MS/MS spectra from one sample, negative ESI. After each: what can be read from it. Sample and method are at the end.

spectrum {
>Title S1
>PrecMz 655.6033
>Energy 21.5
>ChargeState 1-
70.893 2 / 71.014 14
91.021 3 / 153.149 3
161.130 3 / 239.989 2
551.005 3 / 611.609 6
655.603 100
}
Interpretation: Reads as inorganic or metal-containing ion. This scan alone may not settle the call. Eluted at 1559 s.

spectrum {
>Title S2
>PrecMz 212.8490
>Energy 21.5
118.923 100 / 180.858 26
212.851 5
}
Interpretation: Reads as inorganic or metal-containing ion. The spectrum may be mixed. Eluted at 1561 s.

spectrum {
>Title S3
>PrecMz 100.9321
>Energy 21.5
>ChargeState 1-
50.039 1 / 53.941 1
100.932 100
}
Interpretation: Reads as inorganic or metal-containing ion. This scan alone may not settle the call. Eluted at 1560 s.

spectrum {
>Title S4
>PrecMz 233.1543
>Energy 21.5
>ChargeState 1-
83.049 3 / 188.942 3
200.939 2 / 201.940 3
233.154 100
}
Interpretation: Reads as inorganic or metal-containing ion. This scan alone may not settle the call. Eluted at 1558 s.

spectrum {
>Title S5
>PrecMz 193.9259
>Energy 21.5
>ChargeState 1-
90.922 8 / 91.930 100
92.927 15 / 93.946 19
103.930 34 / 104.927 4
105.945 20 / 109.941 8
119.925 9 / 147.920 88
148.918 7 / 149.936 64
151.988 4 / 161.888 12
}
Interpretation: Reads as inorganic or metal-containing ion. Eluted at 1564 s.

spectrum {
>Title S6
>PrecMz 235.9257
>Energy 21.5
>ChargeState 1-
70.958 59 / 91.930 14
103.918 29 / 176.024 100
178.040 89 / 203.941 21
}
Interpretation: Reads as inorganic or metal-containing ion. This scan alone may not settle the call. Eluted at 1560 s.

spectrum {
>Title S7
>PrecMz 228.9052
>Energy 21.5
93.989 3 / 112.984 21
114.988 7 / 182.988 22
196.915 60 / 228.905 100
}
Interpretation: Reads as inorganic or metal-containing ion. The spectrum may be mixed. Eluted at 1558 s.

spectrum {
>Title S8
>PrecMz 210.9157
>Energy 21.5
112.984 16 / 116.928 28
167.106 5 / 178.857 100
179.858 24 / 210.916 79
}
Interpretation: Reads as inorganic or metal-containing ion. The spectrum may be mixed. Eluted at 1560 s.

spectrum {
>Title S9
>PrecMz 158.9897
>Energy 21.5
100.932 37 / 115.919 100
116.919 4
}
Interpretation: Reads as inorganic or metal-containing ion. The spectrum may be mixed. Eluted at 1562 s.

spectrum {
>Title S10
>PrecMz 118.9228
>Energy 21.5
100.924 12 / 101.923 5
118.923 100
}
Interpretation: Reads as inorganic or metal-containing ion. This scan alone may not settle the call. The spectrum may be mixed. Eluted at 1561 s.

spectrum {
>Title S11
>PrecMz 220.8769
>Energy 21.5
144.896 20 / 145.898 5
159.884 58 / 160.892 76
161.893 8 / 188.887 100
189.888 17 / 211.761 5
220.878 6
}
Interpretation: Reads as inorganic or metal-containing ion. Eluted at 1565 s.

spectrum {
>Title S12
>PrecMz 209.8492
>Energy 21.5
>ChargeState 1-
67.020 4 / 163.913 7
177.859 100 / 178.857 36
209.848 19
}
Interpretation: Reads as inorganic or metal-containing ion. This scan alone may not settle the call. Eluted at 1561 s.

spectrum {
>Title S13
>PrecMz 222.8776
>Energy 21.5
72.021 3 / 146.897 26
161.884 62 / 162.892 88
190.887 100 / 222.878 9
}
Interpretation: Reads as inorganic or metal-containing ion. Eluted at 1560 s.

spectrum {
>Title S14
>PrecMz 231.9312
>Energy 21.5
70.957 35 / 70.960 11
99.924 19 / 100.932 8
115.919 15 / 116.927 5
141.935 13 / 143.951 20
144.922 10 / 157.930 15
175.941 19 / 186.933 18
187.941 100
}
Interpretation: Reads as inorganic or metal-containing ion. Eluted at 1560 s.

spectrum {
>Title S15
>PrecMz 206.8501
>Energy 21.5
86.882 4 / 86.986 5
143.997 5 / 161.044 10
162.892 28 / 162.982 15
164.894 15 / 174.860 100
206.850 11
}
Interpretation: Reads as inorganic or metal-containing ion. The spectrum may be mixed. Eluted at 1560 s.

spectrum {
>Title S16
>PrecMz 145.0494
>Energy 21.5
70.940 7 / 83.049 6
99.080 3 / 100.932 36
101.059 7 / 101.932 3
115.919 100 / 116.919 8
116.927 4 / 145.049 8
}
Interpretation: Reads as inorganic or metal-containing ion. The spectrum may be mixed. Eluted at 1561 s.

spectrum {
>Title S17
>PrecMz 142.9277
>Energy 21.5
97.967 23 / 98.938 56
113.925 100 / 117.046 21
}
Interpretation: Reads as inorganic or metal-containing ion. Eluted at 1562 s.

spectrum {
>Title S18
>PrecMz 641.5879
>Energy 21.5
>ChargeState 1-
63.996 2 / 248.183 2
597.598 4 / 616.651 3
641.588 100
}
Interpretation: Best ion formula, uncertain: C43H77O3-. This scan alone may not settle the call. Eluted at 1559 s.
Peaks:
- 63.996 C4O-•
- 597.598 C42H77O-
- 641.588 precursor

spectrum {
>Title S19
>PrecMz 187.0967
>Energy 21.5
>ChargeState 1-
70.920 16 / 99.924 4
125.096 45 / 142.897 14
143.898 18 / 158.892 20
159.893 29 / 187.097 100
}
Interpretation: Reads as inorganic or metal-containing ion. This scan alone may not settle the call. Eluted at 1565 s.

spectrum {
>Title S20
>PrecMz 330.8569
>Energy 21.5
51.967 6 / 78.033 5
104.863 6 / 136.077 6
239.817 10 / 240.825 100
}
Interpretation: Reads as inorganic or metal-containing ion. This scan alone may not settle the call. Eluted at 1564 s.

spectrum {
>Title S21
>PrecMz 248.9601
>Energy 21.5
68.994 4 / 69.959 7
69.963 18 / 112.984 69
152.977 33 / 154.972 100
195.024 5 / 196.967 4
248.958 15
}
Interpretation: Reads as inorganic or metal-containing ion. Eluted at 1565 s.

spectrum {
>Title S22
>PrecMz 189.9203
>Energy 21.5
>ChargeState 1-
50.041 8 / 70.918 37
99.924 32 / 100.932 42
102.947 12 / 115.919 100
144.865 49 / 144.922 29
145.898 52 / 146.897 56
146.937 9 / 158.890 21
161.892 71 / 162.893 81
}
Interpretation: Reads as inorganic or metal-containing ion. Eluted at 1562 s.

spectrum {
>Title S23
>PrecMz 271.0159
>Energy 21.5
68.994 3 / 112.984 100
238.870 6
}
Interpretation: Reads as inorganic or metal-containing ion. Eluted at 1565 s.

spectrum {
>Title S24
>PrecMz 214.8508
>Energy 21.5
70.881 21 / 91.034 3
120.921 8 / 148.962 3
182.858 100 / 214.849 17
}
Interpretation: Reads as inorganic or metal-containing ion. This scan alone may not settle the call. The spectrum may be mixed. Eluted at 1564 s.

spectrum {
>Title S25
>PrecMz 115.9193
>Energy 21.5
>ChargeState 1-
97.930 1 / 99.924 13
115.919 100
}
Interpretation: Reads as inorganic or metal-containing ion. This scan alone may not settle the call. Eluted at 1561 s.

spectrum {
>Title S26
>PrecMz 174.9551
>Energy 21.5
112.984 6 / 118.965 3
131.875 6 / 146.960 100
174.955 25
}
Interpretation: Reads as inorganic or metal-containing ion. This scan alone may not settle the call. Eluted at 1558 s.

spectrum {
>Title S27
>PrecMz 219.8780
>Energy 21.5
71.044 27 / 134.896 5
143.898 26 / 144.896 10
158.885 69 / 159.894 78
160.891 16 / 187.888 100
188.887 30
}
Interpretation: Reads as inorganic or metal-containing ion. Eluted at 1566 s.

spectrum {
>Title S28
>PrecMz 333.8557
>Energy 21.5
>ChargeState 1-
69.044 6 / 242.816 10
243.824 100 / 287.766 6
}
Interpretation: Reads as inorganic or metal-containing ion. This scan alone may not settle the call. Eluted at 1562 s.

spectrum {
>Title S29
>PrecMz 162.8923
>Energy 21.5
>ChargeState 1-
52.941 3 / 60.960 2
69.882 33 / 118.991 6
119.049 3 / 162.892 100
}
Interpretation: Reads as inorganic or metal-containing ion. Eluted at 1559 s.

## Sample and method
Organism or sample type: Solanum lycopersicum
Acquired on: Thermo Q Exactive Plus Orbitrap
Sample: material: roots; extract: isopropanol/chloroform/methanol lipid extraction; treatment: control (no waterlogging); method: C30 reversed phase, negative mode; strain: Moneymaker
Title: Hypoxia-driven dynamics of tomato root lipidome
